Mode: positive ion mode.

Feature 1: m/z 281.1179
105.0702 258 C8H9+
107.0498 115 C7H7O+
123.0793 83
133.0649 999 C9H9O+
134.0698 102
149.0616 114
169.0642 64 C12H9O+
202.0790 89
221.1154 63
223.0947 60
245.0948 91
248.0839 99
263.1037 72
-> The ion is C18H17O3+. Class: Furanoid lignans. Observed at 268 s.
Ranked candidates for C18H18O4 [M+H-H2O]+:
- Enterolactone, O=C1OCC(Cc2cccc(O)c2)C1Cc1cccc(O)c1, p=30%
- not listed, p=70%

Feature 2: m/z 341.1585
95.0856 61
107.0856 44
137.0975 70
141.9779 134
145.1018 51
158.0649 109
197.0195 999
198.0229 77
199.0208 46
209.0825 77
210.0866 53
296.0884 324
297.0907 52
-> Small ions: 145.1018 C11H13+, 95.0856 C7H11+. No confident formula. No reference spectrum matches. Observed at 273 s.

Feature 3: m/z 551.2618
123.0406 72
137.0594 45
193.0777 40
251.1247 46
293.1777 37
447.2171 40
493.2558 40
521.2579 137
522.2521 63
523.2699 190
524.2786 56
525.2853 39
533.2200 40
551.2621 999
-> Best ion formula, uncertain: C30H40NaO8+. Observed at 407 s.

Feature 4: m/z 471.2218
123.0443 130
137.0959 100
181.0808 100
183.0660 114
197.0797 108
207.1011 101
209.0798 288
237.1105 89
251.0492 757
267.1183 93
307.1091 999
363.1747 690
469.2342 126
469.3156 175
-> Small ions: 137.0959 C9H13O+. No confident formula. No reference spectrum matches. Observed at 478 s.

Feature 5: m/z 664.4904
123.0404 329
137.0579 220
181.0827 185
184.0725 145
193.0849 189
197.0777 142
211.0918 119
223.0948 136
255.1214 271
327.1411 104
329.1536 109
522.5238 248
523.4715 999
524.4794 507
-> The ion is C35H71NO8P+. A better scan would help confirm this. Observed at 519 s.

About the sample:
Source: Ceratotherium simum simum
Acquired on: maXis
Preparation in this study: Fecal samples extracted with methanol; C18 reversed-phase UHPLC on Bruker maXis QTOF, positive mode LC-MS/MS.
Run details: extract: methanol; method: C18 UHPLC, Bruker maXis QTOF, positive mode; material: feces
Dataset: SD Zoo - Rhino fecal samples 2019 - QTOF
Tags: rhino, transition, fecal metabolome
